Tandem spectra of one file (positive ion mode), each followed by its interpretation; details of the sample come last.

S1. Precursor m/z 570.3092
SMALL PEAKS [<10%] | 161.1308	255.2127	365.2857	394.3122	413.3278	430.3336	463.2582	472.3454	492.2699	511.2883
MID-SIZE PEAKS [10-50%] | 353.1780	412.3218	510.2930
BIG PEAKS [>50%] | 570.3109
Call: Ion C29H48NO8S+, likely [M+H]+ of C29H47NO8S; structure open. Likely class: Steroids and steroid derivatives. Confidence 0.90. Retention time: 3.7 min.
Peak formulas, by exact mass: 353.1780: C19H29O4S+; 472.3454: C29H46NO4+ (loss of H2O4S); 570.3109: C29H48NO8S+ (precursor)

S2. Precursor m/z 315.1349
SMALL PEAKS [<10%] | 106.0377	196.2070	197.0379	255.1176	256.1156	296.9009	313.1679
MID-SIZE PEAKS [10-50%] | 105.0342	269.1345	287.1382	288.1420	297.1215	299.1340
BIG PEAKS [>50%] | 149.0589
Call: Ion C17H19N2O4+, likely [M+H]+ of C17H18N2O4; structure open. Confidence 0.83. Retention time: 3.9 min.
Peak formulas, by exact mass: 105.0342: C7H5O+; 149.0589: C9H9O2+ (loss of C8H10N2O2); 287.1382: C16H19N2O3+ (loss of CO); 297.1215: C17H17N2O3+ (loss of H2O)

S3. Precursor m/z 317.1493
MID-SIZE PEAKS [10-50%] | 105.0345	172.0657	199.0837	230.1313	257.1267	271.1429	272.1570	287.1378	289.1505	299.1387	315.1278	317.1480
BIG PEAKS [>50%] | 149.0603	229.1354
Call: Ion C17H21N2O4+, likely [M+H]+ of C17H20N2O4; structure open. Confidence 0.84. Retention time: 3.9 min.
Peak formulas, by exact mass: 105.0345: C7H5O+; 149.0603: C9H9O2+ (loss of C8H12N2O2); 229.1354: C14H17N2O+ (loss of C3H4O3); 257.1267: C15H17N2O2+ (loss of C2H4O2); 271.1429: C16H19N2O2+ (loss of CH2O2); 287.1378: C16H19N2O3+ (loss of CH2O); 299.1387: C17H19N2O3+ (loss of H2O); 317.1480: C17H21N2O4+ (precursor)

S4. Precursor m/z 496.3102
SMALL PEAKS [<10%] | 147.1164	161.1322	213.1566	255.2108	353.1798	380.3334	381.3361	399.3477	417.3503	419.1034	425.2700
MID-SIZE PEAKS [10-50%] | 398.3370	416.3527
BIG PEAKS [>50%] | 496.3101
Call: Ion formula probably C27H46NO5S+. Likely class: Steroids and steroid derivatives. Confidence 0.84. Retention time: 3.8 min.
Possible structures for C27H45NO5S [M+H]+ (probability): 10% CC(C)CCCC(C)C1CCC2C3CC(=NO)C4=CC(OS(=O)(=O)O)CCC4(C)C3CCC12C; 90% other
Peak formulas, by exact mass: 147.1164: C11H15+; 161.1322: C12H17+; 255.2108: C19H27+; 353.1798: C19H29O4S+ (loss of C8H17NO); 380.3334: C24H46NS+ (loss of C3O5); 381.3361: C24H45O3+ (loss of C3HNO2S); 416.3527: C27H46NO2+ (loss of SO3); 425.2700: C24H41O4S+ (loss of C3H5NO); 496.3101: C27H46NO5S+ (precursor)

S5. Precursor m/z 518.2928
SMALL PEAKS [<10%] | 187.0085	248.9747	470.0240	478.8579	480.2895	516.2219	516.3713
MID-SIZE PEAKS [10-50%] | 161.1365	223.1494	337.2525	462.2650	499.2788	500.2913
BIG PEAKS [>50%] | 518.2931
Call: Ion formula probably C27H45NNaO5S+. This ion alone may not settle the call. Confidence 0.81. Retention time: 3.8 min.
Peak formulas, by exact mass: 161.1365: C9H21S+; 518.2931: C27H45NNaO5S+ (precursor)

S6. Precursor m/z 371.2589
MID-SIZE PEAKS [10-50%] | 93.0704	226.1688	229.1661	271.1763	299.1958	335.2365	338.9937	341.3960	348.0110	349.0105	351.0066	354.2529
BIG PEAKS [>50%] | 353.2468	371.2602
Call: Ion formula C24H35O3+; adduct and structure open. Much of the strong signal is not assigned to this ion. Retention time: 3.6 min.

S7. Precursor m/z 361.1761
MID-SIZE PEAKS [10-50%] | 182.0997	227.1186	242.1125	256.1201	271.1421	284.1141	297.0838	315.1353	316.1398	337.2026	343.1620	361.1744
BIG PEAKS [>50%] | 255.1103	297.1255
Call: Ion C19H25N2O5+, likely [M+H]+ of C19H24N2O5; structure open. Confidence 0.81. Retention time: 3.7 min.
Possible structures for C19H24N2O5 [M+H]+ (probability): 38% CCOC(=O)C(=NO)C1=NC2(CCCC2)Cc2cc(OC)c(OC)cc21; 9% CCOC(=O)c1cnc2c(OC)cccc2c1NCCCCCC(=O)O; 3% CCOC(=O)C1=C(COCCN)NC(C)=C(C(=O)O)C1c1ccccc1 (in silico); 50% other
Peak formulas, by exact mass: 227.1186: C14H15N2O+ (loss of C5H10O4); 297.1255: C17H17N2O3+ (loss of C2H8O2); 315.1353: C17H19N2O4+ (loss of C2H6O); 361.1744: C19H25N2O5+ (precursor)

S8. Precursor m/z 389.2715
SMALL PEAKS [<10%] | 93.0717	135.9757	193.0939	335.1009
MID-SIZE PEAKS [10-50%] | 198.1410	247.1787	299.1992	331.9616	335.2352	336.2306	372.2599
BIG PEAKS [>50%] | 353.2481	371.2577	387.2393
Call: Ion formula C24H37O4+; adduct and structure open. Likely class: Steroids and steroid derivatives. A better scan would help confirm this. Confidence 0.96. Retention time: 3.6 min.
Peak formulas, by exact mass: 299.1992: C20H27O2+ (loss of C4H10O2); 335.2352: C24H31O+ (loss of 3 H2O); 353.2481: C24H33O2+ (loss of 2 H2O); 371.2577: C24H35O3+ (loss of H2O)

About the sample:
Sample origin: Homo sapiens
Mass spectrometer: impact
Run details: material: feces; time: day 18; clinical group: healthy; extract: ethanol-water (9:1); method: C18 reverse phase, ESI positive, Maxis Impact HD
Dataset: Malawi Legume Study
